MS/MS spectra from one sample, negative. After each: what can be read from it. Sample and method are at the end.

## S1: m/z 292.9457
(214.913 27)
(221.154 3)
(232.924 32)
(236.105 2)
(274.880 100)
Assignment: Likely inorganic or metal-containing ion. This scan alone may not settle the call. The spectrum may be mixed. Retention 8.2 min. Collision energy 35.

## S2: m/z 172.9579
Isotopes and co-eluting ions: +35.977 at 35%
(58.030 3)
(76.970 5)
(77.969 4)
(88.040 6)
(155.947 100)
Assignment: Likely inorganic or metal-containing ion. This scan alone may not settle the call. Retention 8.2 min. Collision energy 35.

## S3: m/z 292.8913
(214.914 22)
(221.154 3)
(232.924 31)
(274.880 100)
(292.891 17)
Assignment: Likely inorganic or metal-containing ion. Retention 8.1 min. Collision energy 35.

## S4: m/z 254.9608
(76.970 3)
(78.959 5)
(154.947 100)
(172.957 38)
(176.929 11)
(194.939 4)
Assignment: Likely inorganic or metal-containing ion. The spectrum may be mixed. Retention 8.2 min. Collision energy 35.

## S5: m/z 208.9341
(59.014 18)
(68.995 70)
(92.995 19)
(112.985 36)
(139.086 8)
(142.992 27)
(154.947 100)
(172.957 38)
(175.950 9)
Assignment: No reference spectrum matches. Formula: undetermined. Neutral losses: HCl to 172.957. Retention 8.1 min. Collision energy 35.

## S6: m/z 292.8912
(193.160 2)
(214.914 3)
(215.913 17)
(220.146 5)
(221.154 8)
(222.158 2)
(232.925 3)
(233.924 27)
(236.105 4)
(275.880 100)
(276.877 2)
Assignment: Likely inorganic or metal-containing ion. Retention 8.2 min. Collision energy 35.

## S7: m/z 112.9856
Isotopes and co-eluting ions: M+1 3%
(68.995 100) CF3-
(112.985 3) C2F3O2- precursor
Assignment: Likely Trifluoroacetic acid, O=C(O)C(F)(F)F (C2HF3O2, [M-H]-). Retention 8.2 min. Collision energy 35.
Candidates for C2HF3O2 [M-H]-, with the chance of each: Trifluoroacetic acid, O=C(O)C(F)(F)F (0.82); something else (0.18)

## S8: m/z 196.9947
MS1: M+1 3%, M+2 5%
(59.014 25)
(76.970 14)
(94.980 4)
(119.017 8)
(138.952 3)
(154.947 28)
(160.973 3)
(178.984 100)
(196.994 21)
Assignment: Likely inorganic or metal-containing ion. Retention 8.2 min. Collision energy 35.

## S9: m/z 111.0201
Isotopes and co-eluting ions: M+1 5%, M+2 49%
(67.019 9)
(67.030 5) C3H3N2-
(68.014 3) C3H2NO-
(78.959 4)
(83.025 6) C3H3N2O-
(111.020 100) C4H3N2O2- precursor
Assignment: Ion C4H3N2O2-, likely [M-H]- of C4H4N2O2; structure open. Retention 8.1 min. Collision energy 35.
Candidates for C4H4N2O2 [M-H]-, with the chance of each: Uracil, O=c1cc[nH]c(=O)[nH]1 (0.30); 2-hydroxypyridazin-3-one, O=c1cccnn1O (0.05); Emimycin, [O-][n+]1ccnc(O)c1 (0.04); something else (0.61)

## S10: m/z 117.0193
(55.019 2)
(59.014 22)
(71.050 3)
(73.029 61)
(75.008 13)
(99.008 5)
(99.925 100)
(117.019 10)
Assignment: [M-H]- of C4H6O4; best candidate, uncertain: Succinic acid, O=C(O)CCC(=O)O. The spectrum may be mixed. Retention 8.1 min. Collision energy 35.

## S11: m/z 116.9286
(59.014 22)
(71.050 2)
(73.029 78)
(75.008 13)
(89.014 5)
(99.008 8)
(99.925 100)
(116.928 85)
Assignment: Likely inorganic or metal-containing ion. This scan alone may not settle the call. The spectrum may be mixed. Retention 8.2 min. Collision energy 35.

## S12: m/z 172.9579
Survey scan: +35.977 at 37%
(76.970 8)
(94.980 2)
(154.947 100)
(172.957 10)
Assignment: Likely inorganic or metal-containing ion. Retention 8.2 min. Collision energy 35.

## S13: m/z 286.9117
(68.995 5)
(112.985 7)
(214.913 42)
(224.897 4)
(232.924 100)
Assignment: Likely inorganic or metal-containing ion. Retention 8.1 min. Collision energy 35.

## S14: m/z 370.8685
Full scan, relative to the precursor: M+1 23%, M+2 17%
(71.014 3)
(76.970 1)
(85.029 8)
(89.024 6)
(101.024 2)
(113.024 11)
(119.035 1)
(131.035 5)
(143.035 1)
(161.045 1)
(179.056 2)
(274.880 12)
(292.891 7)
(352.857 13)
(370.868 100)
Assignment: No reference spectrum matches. Formula: undetermined. Neutral losses: H2O to 352.857. Small ions: 161.045 C6H9O5-, 131.035 C5H7O4-, 119.035 C4H7O4-, 113.024 C5H5O3-, 101.024 C4H5O3-, 89.024 C3H5O3-, 85.029 C4H5O2-, 71.014 C3H3O2-. Commonly read as 113.024 (hexuronic acid or hexose fragment), 89.024 (lactate), though other structures fit. Retention 8.1 min. Collision energy 35.

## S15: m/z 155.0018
(59.014 100) C2H3O2-
(76.970 2)
Assignment: Ion formula probably C3H7O5S-. This spectrum alone may not be enough to confirm it. The spectrum may be mixed. Retention 8.2 min. Collision energy 35.
Candidates for C3H8O5S [M-H]-, with the chance of each: LLQ, O=S(=O)(O)CC(O)CO (0.45); 2,2-dihydroxypropane-1-sulfonic acid, CC(O)(O)CS(=O)(=O)O (0.03); something else (0.52)

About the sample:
Species: Homo sapiens
Instrument: Thermo Orbitrap Fusion Lumos Tribrid
Preparation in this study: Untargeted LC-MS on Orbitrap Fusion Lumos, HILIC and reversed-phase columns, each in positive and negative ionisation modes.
Run details: method: HILIC negative mode; material: pre-infusion CD19 CAR-T cells; clinical group: leukemia; sample source: CAR-T cells; outcome: Short term responders
Data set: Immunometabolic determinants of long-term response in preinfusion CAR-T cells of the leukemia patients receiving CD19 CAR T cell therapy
